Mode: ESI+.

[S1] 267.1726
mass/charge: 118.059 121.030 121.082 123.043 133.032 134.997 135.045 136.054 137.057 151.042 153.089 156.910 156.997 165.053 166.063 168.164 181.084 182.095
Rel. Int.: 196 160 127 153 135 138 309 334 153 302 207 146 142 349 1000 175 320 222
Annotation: [M+H]+ of C14H22N2O3; probably Trimetazidine, COc1ccc(CN2CCNCC2)c(OC)c1OC or a near isomer. A better scan would help confirm this. Estimated probability 0.74. It comes off at 2.1 min.
Ranked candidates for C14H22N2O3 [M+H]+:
  Trimetazidine, COc1ccc(CN2CCNCC2)c(OC)c1OC 0.40
  1-[(3,4,5-trimethoxyphenyl)methyl]piperazine, COc1cc(CN2CCNCC2)cc(OC)c1OC 0.03
  other 0.57
Assigned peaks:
  121.030 C7H5O2+
  123.043 C7H7O2+
  135.045 C8H7O2+
  153.089 C9H13O2+
  165.053 C9H9O3+
  181.084 C10H13O3+ loss of C4H10N2
  182.095 C13H12N+ loss of CH11NO3

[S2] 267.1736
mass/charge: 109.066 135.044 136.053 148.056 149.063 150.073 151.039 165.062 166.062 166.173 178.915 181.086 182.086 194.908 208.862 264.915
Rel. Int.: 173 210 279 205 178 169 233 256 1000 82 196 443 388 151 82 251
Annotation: Tentatively Trimetazidine, COc1ccc(CN2CCNCC2)c(OC)c1OC (C14H22N2O3, [M+H]+). Much of the strong signal is not assigned to this ion. It comes off at 2.1 min.

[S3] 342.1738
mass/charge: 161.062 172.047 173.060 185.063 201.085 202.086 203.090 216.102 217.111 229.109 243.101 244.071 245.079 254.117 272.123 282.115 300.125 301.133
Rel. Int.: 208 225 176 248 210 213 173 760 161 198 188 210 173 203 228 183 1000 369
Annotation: Tentatively N-methylnaloxonium, C=CC[N+]1(C)CCC23c4c5ccc(O)c4OC2C(=O)CCC3(O)C1C5 (C20H24NO4, [M]+). Estimated probability 0.52. It comes off at 2.7 min.
Ranked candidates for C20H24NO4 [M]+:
  N-methylnaloxonium, C=CC[N+]1(C)CCC23c4c5ccc(O)c4OC2C(=O)CCC3(O)C1C5 0.52
  other 0.48
Assigned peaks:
  173.060 C11H9O2+
  202.086 C12H12NO2+
  216.102 C13H14NO2+
  243.101 C15H15O3+ loss of C5H9NO
  245.079 C14H13O4+ loss of C6H11N
  254.117 C16H16NO2+ loss of C4H8O2
  282.115 C17H16NO3+ loss of C3H8O
  300.125 C17H18NO4+ loss of C3H6

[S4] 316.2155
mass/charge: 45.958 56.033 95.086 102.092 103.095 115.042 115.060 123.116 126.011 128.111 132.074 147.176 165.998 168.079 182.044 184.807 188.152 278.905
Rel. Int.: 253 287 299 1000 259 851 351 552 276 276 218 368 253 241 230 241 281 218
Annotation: Best ion formula, uncertain: C16H30NO5+. A better scan would help confirm this. It comes off at 3.0 min.

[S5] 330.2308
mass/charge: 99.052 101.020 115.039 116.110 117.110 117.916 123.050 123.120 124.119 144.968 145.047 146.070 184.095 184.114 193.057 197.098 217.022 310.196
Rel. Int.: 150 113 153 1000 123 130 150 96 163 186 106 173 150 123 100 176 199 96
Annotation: Best ion formula, uncertain: C17H32NO5+. A better scan would help confirm this. Much of the strong signal is not assigned to this ion. It comes off at 3.1 min.

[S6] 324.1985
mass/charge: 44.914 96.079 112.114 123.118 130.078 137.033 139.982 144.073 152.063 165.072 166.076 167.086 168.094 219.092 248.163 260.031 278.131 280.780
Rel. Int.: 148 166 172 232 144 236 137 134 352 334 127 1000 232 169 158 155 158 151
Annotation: C21H26NO2+; most likely C21H25NO2 as [M+H]+. No structure assigned. Class: Benzene and substituted derivatives. Estimated probability 0.80. It comes off at 3.2 min.
Ranked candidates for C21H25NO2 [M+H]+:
  piperidolate, CCN1CCCC(OC(=O)C(c2ccccc2)c2ccccc2)C1 0.19
  other 0.81
Assigned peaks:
  96.079 C6H10N+
  123.118 C9H15+
  167.086 C13H11+
  248.163 C15H22NO2+ loss of C6H4

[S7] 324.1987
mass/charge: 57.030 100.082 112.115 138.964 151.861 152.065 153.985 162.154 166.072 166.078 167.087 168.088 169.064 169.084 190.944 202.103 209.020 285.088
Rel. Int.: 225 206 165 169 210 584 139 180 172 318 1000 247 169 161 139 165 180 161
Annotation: C21H26NO2+; most likely C21H25NO2 as [M+H]+. No structure assigned. Much of the strong signal is not assigned to this ion. It comes off at 3.4 min.

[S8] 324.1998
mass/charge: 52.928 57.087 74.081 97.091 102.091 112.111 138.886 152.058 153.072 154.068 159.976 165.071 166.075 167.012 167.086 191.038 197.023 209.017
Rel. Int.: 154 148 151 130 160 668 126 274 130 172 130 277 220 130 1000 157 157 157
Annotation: Tentatively piperidolate, CCN1CCCC(OC(=O)C(c2ccccc2)c2ccccc2)C1 (C21H25NO2, [M+H]+). Much of the strong signal is not assigned to this ion. It comes off at 3.4 min.

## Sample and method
MS platform: maXis
Preparation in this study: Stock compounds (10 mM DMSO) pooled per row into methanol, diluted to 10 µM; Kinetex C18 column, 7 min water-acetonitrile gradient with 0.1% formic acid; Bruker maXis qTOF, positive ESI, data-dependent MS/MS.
Run details: run type: standard; extract: methanol; dose: 10 µM
Title: NIH Pharmacologically Active Library
MassIVE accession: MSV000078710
